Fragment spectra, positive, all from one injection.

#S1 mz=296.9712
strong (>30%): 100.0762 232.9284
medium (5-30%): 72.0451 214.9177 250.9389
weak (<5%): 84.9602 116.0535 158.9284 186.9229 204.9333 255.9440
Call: Likely inorganic or metal-containing ion. It comes off at 1315 s.

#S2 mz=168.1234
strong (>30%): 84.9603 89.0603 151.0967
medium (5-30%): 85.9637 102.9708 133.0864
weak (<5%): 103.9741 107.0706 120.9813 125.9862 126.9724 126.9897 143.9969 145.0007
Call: Precursor loses NH3 to 151.0967. Likely formula C6H14O4 ([M+NH4]+, ion C6H18NO4+). Some main peaks are unassigned, so the spectrum may be mixed. It comes off at 1313 s.

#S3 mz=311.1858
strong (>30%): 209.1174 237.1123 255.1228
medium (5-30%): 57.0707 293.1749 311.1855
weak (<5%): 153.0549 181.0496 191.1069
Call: Precursor loses H2O to 293.1749, C4H8 to 255.1228. Likely formula C17H26O5 ([M+H]+, ion C17H27O5+). It comes off at 1319 s.

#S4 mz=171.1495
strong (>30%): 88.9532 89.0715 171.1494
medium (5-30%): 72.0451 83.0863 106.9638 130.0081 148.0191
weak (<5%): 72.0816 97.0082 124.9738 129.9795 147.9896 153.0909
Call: Tentatively 3-Cyclohexyl-1,1-dimethylurea, CN(C)C(=O)NC1CCCCC1 (C9H18N2O, [M+H]+). It comes off at 1329 s.
Possible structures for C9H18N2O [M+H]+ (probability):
3-Cyclohexyl-1,1-dimethylurea, CN(C)C(=O)NC1CCCCC1 0.52
something else 0.48

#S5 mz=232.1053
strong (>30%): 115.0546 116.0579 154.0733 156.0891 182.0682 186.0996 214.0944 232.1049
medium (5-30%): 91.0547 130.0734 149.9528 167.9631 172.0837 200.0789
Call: Precursor loses H2O to 214.0944, CH4O to 200.0789, CH2O2 to 186.0996, C2H4O2 to 172.0837. The ion is C14H15O3+. The selected precursor is its M+1 isotope peak. It comes off at 1326 s.

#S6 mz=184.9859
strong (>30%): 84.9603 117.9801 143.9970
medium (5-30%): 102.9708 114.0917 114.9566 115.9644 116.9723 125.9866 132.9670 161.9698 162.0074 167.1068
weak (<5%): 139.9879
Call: Likely inorganic or metal-containing ion. It comes off at 1323 s.

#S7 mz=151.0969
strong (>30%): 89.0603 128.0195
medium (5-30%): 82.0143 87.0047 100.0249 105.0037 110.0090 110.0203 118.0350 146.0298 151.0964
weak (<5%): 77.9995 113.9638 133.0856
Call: [M+H]+ of C6H14O4, probably Triethylene glycol, OCCOCCOCCO. It comes off at 1311 s.
Possible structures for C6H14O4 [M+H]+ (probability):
Triethylene glycol, OCCOCCOCCO 0.79
something else 0.21

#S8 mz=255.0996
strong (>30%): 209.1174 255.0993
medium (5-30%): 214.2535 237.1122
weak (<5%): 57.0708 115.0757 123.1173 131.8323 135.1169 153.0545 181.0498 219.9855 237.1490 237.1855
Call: The ion is C14H16NaO3+. This ion alone may not settle the call. It comes off at 1321 s.

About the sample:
Organism: Piper sarmentosum
MS platform: Q Exactive
Study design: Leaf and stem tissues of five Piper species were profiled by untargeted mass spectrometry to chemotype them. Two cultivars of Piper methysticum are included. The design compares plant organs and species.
Run details: material: leaf
Project: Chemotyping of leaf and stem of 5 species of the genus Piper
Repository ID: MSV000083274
